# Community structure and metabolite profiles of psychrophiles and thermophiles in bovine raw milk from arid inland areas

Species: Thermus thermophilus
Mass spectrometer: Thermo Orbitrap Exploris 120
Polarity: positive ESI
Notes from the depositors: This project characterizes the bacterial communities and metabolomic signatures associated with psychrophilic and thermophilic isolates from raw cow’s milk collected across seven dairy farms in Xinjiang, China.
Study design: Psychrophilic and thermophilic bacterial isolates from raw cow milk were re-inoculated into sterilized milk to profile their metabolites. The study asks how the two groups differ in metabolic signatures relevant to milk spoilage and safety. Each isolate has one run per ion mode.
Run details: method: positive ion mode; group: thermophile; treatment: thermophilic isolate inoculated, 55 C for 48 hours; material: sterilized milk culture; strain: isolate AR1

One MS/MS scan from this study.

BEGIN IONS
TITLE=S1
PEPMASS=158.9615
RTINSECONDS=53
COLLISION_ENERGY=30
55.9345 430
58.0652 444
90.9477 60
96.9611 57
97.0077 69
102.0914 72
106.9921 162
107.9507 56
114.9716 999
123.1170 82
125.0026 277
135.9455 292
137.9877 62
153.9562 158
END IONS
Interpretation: Likely inorganic or metal-containing ion.
